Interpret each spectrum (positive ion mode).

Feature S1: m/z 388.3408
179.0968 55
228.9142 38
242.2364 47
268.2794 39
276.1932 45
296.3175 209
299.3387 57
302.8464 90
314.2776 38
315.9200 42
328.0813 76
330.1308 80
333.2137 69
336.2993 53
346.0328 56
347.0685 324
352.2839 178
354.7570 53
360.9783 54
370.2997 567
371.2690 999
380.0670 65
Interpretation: Ion formula probably C22H46NO4+. This scan alone may not settle the call. Observed at 1838 s.

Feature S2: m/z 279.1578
95.0855 116 C7H11+ (loss of C9H12O4)
109.1010 139 C8H13+ (loss of C8H10O4)
133.0265 61
135.1160 84 C10H15+ (loss of C6H8O4)
149.0229 999 C8H5O3+ (loss of C8H18O)
159.0783 57
178.0645 75
201.0456 258
219.0559 227
254.8768 64
266.0429 75
267.9016 73
Interpretation: Likely formula C16H22O4 ([M+H]+, ion C16H23O4+). This scan alone may not settle the call. Observed at 1845 s.
Chance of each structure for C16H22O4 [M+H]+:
  Dibutyl phthalate, CCCCOC(=O)c1ccccc1C(=O)OCCCC, p=30%
  Diisobutyl phthalate, CC(C)COC(=O)c1ccccc1C(=O)OCC(C)C, p=4%
  Octyl hydrogen phthalate, CCCCCCCCOC(=O)c1ccccc1C(=O)O, p=3%
  something else, p=63%

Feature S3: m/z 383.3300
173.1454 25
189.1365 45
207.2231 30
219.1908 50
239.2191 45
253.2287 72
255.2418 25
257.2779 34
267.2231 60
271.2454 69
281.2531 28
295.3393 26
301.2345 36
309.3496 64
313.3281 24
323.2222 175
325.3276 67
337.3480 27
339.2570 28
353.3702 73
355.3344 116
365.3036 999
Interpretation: Composition C27H43O+; not identified further. This scan alone may not settle the call. Some main peaks are unassigned, so the spectrum may be mixed. Observed at 1853 s.

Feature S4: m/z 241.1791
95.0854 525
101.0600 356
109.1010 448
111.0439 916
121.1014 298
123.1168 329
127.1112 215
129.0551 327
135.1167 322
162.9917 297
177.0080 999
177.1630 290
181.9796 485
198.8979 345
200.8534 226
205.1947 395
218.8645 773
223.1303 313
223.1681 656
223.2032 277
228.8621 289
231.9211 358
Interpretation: Ion formula probably C14H25O3+. This scan alone may not settle the call. Observed at 1853 s.

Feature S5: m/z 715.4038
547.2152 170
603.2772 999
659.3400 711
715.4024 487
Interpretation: Losses from the precursor: C4H8 to 659.3400. Formula candidates: C40H59O11+, score 0.60; C33H64O14P+, score 0.15. If right, neutral C40H58O11, [M+H]+. Assuming C40H59O11+: fragment formulas: 659.3400 C36H51O11+, 603.2772 C32H43O11+, 547.2152 C28H35O11+. Observed at 1856 s.

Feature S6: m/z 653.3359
117.0099 507
147.0203 111 C5H8O3P+
165.0311 57 C5H10O4P+
184.0729 95
189.0307 170 C7H10O4P+
211.0514 97 C10H12O3P+
241.0621 183 C11H14O4P+
245.0931 419 C11H18O4P+
259.0125 82 C6H13O7P2+
267.1137 48 C14H20O3P+
297.1248 69 C15H22O4P+
323.1766 202 C18H28O3P+
335.0422 64
353.1870 629 C19H30O4P+
361.0955 145 C15H23O6P2+
369.1824 59 C19H30O5P+
383.1975 328 C20H32O5P+
391.1065 566 C16H25O7P2+
401.2077 183
417.1583 231 C19H31O6P2+
447.1688 999 C20H33O7P2+
653.3353 505 C34H55O8P2+ precursor
Interpretation: Ion formula probably C34H55O8P2+. Observed at 1857 s.

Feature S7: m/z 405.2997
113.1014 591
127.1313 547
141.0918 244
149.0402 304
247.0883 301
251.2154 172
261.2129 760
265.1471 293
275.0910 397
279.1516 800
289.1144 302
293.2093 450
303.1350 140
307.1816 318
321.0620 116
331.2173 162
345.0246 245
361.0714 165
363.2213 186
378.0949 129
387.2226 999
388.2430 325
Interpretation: Composition C25H41O4+; not identified further. This scan alone may not settle the call. Some main peaks are unassigned, so the spectrum may be mixed. Observed at 1860 s.

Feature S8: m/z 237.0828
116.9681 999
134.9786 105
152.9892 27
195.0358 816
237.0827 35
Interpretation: Reads as calcium adduct ion (CaC8H21O3S+). Observed at 1865 s.

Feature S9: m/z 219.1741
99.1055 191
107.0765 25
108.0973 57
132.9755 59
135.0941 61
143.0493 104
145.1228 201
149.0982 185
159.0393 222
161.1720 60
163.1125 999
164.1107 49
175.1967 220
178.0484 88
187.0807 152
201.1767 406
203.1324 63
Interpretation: Ion formula probably C15H23O+. Some main peaks are unassigned, so the spectrum may be mixed. Observed at 1873 s.

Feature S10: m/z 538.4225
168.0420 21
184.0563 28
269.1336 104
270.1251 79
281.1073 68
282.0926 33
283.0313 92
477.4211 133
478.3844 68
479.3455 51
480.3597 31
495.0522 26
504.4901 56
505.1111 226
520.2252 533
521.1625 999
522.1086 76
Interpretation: Composition C28H61NO6P+; not identified further. This scan alone may not settle the call. Some main peaks are unassigned, so the spectrum may be mixed. Observed at 1875 s.

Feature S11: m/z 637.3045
147.1165 148 C11H15+
189.1641 21
239.0458 100 C11H12O4P+
295.1094 46 C15H20O4P+
337.0229 634 C11H15O8P2+
393.0854 707 C15H23O8P2+
469.1166 225 C21H27O8P2+ (loss of C12H24)
525.1789 940 C25H35O8P2+ (loss of C8H16)
581.2412 999 C29H43O8P2+ (loss of C4H8)
637.3049 50 C33H51O8P2+ precursor
Interpretation: Ion formula probably C33H51O8P2+. Observed at 1877 s.
Chance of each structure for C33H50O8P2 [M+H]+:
  CC(C)(C)c1ccc(OP2(=O)OCC3(CO2)COP(=O)(Oc2ccc(C(C)(C)C)cc2C(C)(C)C)OC3)c(C(C)(C)C)c1, p=28%
  something else, p=72%

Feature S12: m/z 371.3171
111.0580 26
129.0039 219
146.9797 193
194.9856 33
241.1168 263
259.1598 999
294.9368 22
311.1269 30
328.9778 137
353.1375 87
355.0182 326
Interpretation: Composition C22H43O4+; not identified further. This scan alone may not settle the call. Some main peaks are unassigned, so the spectrum may be mixed. Observed at 1883 s.

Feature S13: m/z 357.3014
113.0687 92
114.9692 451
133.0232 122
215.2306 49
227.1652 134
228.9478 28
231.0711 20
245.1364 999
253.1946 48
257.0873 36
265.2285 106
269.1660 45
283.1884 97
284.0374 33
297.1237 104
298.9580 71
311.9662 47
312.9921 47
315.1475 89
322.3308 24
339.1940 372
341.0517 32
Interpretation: Ion formula probably C21H41O4+. This scan alone may not settle the call. Some main peaks are unassigned, so the spectrum may be mixed. Observed at 1884 s.

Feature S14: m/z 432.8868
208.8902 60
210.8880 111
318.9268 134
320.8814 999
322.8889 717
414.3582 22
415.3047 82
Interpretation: Reads as inorganic or metal-containing ion. Observed at 1885 s.

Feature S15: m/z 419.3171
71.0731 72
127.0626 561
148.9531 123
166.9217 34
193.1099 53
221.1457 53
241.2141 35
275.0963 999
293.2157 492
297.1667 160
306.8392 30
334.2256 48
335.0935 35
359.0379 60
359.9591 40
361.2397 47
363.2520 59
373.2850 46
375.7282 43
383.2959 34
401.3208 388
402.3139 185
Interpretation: Ion formula probably C26H43O4+. This scan alone may not settle the call. Some main peaks are unassigned, so the spectrum may be mixed. Observed at 1887 s.

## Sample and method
Organism or sample type: Homo sapiens
MS platform: LTQ Orbitrap Velos
Sample metadata: extract: MPLEx chloroform/methanol, organic phase (lipids); treatment: pandemic H1N1 influenza virus (Cal04); method: lipidomics LC-MS/MS, positive mode, C18 column, LTQ Orbitrap Velos; strain: Calu-3; time: 36 h; material: cultured lung cells, lipid extract
Dataset: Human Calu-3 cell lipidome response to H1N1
Tags: omics, lipidomics, H7N9
Repository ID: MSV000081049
